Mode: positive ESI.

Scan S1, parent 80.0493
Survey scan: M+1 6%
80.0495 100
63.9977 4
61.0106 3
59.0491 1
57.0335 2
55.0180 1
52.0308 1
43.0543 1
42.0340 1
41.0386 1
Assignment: Peaks explained: 42.0340 C2H4N+, 41.0386 C3H5+. Tentative composition C5H6N+. tR 258 s. Collision energy 30.

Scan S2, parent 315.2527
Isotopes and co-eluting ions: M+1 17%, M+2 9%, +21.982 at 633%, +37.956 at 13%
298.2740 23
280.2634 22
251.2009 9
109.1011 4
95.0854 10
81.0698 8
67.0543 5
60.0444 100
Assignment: Tentative composition C18H35O4+. Another ion of the same compound would help confirm this. Much of the strong signal is not assigned to this ion. tR 258 s. Collision energy 30.

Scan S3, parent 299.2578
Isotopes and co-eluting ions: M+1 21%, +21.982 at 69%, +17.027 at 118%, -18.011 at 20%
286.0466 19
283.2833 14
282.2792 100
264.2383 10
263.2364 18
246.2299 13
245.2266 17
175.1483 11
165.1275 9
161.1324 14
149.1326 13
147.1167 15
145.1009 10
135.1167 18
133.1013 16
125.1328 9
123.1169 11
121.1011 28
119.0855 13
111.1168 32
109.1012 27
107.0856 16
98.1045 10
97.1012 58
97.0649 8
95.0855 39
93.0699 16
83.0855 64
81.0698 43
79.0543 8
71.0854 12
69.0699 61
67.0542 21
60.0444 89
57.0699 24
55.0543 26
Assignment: Mass differences fit 2 H2O to 263.2364, 3 H2O to 245.2266. Main product ions: 83.0855 C6H11+, 69.0699 C5H9+. The ion is C18H35O3+. tR 258 s. Collision energy 30.

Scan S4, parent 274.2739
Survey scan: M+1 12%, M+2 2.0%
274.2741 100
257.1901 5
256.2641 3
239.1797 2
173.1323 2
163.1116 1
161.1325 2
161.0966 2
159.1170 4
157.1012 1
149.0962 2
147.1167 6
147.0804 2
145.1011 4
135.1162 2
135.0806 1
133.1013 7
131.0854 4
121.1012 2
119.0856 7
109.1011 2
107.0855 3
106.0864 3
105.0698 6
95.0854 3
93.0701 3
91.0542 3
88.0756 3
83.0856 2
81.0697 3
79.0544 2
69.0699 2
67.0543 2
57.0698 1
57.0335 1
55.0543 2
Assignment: Mass differences fit H2O to 256.2641. Fragments: 256.2641 C16H34NO+, 95.0854 C7H11+, 81.0697 C6H9+. The ion is C16H36NO2+. tR 259 s. Collision energy 30.

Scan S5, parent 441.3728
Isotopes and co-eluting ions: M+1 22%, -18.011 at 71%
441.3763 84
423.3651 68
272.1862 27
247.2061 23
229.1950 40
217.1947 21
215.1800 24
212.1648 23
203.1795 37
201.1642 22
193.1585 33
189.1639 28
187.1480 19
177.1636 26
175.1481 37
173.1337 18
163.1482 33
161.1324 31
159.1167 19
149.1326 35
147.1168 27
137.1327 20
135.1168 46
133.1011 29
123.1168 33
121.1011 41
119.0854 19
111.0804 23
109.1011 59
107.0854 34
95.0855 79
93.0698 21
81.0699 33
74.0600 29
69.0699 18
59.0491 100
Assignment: By mass alone: 163.1482 C12H19+, 149.1326 C11H17+, 135.1168 C10H15+, 121.1011 C9H13+, 109.1011 C8H13+, 107.0854 C8H11+, 95.0855 C7H11+, 59.0491 C3H7O+. No formula scored well. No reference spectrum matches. tR 260 s. Collision energy 30.

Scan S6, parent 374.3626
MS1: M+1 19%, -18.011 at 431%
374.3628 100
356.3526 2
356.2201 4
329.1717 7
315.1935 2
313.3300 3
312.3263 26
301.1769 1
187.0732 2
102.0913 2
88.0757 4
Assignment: Tentative composition C22H48NO3+. Another ion of the same compound would help confirm this. tR 260 s. Collision energy 30.

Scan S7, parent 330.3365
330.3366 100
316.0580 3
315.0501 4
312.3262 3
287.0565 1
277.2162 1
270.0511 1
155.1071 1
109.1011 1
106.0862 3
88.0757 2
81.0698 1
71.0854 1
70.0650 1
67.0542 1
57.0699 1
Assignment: Mass differences fit H2O to 312.3262. Fragments: 312.3262 C20H42NO+, 109.1011 C8H13+, 81.0698 C6H9+, 71.0854 C5H11+, 67.0542 C5H7+, 57.0699 C4H9+. The ion is C20H44NO2+. The spectrum may be mixed. tR 261 s. Collision energy 30.

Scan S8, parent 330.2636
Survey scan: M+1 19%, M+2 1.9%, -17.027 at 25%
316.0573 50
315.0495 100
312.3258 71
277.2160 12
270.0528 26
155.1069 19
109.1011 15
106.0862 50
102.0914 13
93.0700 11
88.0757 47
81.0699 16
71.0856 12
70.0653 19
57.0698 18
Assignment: Peaks explained: 155.1069 C9H15O2+, 109.1011 C8H13+, 81.0699 C6H9+, 57.0698 C4H9+. Tentative composition C18H36NO4+. tR 261 s. Collision energy 30.

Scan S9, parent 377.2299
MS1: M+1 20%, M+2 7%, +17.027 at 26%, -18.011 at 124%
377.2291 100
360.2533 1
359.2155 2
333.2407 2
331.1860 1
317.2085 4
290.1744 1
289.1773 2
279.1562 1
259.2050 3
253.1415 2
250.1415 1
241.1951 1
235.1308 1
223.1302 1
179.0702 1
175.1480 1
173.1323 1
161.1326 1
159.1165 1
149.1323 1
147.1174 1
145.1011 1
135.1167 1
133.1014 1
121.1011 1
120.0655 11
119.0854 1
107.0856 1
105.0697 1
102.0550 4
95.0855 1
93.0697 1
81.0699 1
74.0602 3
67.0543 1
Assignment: Mass differences fit CO2 to 333.2407, C2H4O2 to 317.2085. Ion C20H34NaO5+, likely [M+Na]+ of C20H34O5; structure open. A better scan would help confirm this. tR 262 s. Collision energy 30.

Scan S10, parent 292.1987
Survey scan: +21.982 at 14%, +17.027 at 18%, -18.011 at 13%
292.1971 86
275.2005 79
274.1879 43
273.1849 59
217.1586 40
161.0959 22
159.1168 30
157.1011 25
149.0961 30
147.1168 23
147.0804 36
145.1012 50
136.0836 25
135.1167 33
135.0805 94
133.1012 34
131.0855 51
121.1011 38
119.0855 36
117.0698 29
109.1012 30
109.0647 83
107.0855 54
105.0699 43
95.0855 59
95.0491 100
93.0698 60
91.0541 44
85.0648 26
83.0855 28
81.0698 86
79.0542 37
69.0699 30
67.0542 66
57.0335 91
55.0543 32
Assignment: Mass differences fit H2O to 274.1879. By mass alone: 109.0647 C7H9O+, 107.0855 C8H11+, 95.0855 C7H11+, 95.0491 C6H7O+, 93.0698 C7H9+, 81.0698 C6H9+, 67.0542 C5H7+, 57.0335 C3H5O+. No formula scored well. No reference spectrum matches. tR 263 s. Collision energy 30.

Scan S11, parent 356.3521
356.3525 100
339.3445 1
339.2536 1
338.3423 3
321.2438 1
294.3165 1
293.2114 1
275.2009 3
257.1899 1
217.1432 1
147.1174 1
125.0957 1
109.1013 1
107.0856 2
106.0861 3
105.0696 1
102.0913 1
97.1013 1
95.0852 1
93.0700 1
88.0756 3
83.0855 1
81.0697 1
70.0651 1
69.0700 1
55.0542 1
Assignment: Mass differences fit H2O to 338.3423. Assigned ions: 338.3423 C22H44NO+, 107.0856 C8H11+, 106.0861 C4H12NO2+, 88.0756 C4H10NO+. Tentative composition C22H46NO2+. The spectrum may be mixed. tR 263 s. Collision energy 30.

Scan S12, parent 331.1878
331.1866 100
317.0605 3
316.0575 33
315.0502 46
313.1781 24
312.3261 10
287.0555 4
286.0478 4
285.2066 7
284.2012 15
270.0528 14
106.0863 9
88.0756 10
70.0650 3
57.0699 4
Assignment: Mass differences fit H2O to 313.1781. The ion is C18H28NaO4+. A better scan would help confirm this. The spectrum may be mixed. tR 264 s. Collision energy 30.

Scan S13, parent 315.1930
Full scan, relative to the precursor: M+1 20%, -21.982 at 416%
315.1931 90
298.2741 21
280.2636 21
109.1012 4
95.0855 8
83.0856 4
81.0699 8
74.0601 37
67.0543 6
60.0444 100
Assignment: The ion is C18H28NaO3+. Another ion of the same compound would help confirm this. Much of the strong signal is not assigned to this ion. tR 264 s. Collision energy 30.

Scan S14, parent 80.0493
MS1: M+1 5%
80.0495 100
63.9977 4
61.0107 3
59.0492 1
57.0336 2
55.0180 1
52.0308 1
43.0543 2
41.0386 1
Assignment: Tentative composition C5H6N+. tR 264 s. Collision energy 30.

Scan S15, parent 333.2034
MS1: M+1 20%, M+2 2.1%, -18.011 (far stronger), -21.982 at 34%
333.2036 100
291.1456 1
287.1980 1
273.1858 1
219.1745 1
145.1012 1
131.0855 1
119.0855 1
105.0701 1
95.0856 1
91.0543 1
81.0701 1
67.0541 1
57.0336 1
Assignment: Mass differences fit CH2O2 to 287.1980. Main product ions: 273.1858 C18H25O2+, 81.0701 C6H9+. Tentative composition C18H30NaO4+. tR 266 s. Collision energy 30.

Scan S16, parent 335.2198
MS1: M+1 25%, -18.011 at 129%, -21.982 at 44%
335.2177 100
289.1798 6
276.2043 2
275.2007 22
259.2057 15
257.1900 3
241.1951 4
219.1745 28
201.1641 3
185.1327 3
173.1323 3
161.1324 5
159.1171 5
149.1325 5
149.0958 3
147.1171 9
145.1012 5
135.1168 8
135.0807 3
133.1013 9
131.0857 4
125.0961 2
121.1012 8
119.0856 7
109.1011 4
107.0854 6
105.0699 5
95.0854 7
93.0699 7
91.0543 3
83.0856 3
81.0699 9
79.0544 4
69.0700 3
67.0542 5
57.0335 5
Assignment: Tentative composition C18H32NaO4+. Another ion of the same compound would help confirm this. tR 266 s. Collision energy 30.

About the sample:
Source: Medicago sativa (alfalfa silage)
Mass spectrometer: Thermo Orbitrap Exploris 120
Method: positive mode
Material: alfalfa silage
Treatment: no inoculation (water spray control)
Sample: factor: No inoculation; chromatography: Reversed phase; Phenomenex Kinetex HILIC (50 x 2.1 mm, 2.6 μm); sample source: CK Silage
Data set: Silage-derived flavonoids reprogram rumen microbiota to improve milk fat synthesis via rumen-mammary gland axis
